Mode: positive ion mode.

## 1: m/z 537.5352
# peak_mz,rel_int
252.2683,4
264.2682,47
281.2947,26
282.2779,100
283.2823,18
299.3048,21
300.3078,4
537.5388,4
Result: Best ion formula, uncertain: C34H69N2O2+. Observed at 12.5 min.

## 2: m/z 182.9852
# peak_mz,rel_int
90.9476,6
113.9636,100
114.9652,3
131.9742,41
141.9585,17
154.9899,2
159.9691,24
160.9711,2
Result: Likely inorganic or metal-containing ion. Observed at 12.3 min.

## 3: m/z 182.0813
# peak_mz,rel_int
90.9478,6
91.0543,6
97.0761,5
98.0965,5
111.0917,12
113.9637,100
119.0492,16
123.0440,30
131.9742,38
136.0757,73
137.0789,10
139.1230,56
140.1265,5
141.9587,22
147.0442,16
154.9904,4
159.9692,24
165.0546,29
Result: Neutral losses: NH3 to 165.0546, H2O + NH3 to 147.0442, CH2O2 to 136.0757. The ion is C9H12NO3+. Some main peaks are unassigned, so the spectrum may be mixed. Observed at 13.1 min.

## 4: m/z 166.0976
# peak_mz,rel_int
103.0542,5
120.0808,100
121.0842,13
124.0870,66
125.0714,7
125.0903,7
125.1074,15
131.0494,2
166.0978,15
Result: Neutral losses: C2H2O to 124.0870. Assigned ions: 125.0714 C6H9N2O+, 124.0870 C6H10N3+. Ion C8H12N3O+, likely [M+H]+ of C8H11N3O; structure open. Observed at 13.4 min.

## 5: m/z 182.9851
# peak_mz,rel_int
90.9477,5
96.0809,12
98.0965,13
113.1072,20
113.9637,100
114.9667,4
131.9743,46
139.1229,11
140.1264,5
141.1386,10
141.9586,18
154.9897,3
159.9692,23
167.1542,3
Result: Likely inorganic or metal-containing ion. Observed at 12.8 min.

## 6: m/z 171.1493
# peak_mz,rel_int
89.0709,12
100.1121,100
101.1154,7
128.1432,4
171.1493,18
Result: Ion C9H19N2O+, likely [M+H]+ of C9H18N2O; structure open. This scan alone may not settle the call. Observed at 13.0 min.

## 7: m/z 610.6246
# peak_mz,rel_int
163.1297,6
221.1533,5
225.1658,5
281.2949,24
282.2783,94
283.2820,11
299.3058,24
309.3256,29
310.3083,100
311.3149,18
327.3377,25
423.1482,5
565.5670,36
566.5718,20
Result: Neutral losses: C2H7N to 565.5670. Best ion formula, uncertain: C38H80N3O2+. This ion alone may not settle the call. Observed at 12.6 min.

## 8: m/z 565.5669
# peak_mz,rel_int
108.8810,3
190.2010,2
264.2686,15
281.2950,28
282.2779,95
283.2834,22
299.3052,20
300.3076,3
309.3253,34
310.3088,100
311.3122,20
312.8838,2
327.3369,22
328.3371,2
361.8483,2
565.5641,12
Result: The ion is C36H73N2O2+. Observed at 12.6 min.

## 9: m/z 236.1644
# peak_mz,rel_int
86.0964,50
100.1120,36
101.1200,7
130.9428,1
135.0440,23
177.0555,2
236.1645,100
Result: Tentatively (4-carboxyphenyl)methyl-triethylazanium, CC[N+](CC)(CC)Cc1ccc(C(=O)O)cc1 (C14H22NO2, [M]+). Observed at 12.3 min.
Candidates for C14H22NO2 [M]+, with the chance of each: 0.51 (4-carboxyphenyl)methyl-triethylazanium, CC[N+](CC)(CC)Cc1ccc(C(=O)O)cc1 | 0.49 something else

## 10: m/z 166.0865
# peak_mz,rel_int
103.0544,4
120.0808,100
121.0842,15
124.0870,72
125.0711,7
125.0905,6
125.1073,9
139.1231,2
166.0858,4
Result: Neutral losses: CH2O2 to 120.0808. [M+H]+ of C9H11NO2; a weak lead is Phenylalanine, NC(Cc1ccccc1)C(=O)O or something close to it. Observed at 13.5 min.
Candidates for C9H11NO2 [M+H]+, with the chance of each: 0.46 Phenylalanine, NC(Cc1ccccc1)C(=O)O | 0.54 something else

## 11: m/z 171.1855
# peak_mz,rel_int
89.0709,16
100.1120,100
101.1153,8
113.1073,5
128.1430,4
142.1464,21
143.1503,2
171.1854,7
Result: Fragment formulas: 113.1073 C6H13N2+, 100.1120 C6H14N+. Ion C10H23N2+, likely [M+H]+ of C10H22N2; structure open. Observed at 12.6 min.

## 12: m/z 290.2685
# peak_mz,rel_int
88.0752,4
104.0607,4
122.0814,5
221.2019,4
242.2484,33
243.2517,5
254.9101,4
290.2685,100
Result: Ion C16H36NO3+, likely [M+H]+ of C16H35NO3; structure open. Observed at 12.3 min.
Candidates for C16H35NO3 [M+H]+, with the chance of each: 0.46 N,N-bis(2-hydroxyethyl)dodecan-1-amine oxide, CCCCCCCCCCCC[N+]([O-])(CCO)CCO | 0.54 something else

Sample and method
Species: Homo sapiens
Instrument: Q Exactive
Preparation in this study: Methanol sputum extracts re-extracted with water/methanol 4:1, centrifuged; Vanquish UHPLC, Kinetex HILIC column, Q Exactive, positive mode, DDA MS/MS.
Run details: extract: methanol, then water/methanol 4:1; clinical group: cystic fibrosis; method: HILIC positive DDA Q Exactive; material: sputum; treatment: tobramycin
Data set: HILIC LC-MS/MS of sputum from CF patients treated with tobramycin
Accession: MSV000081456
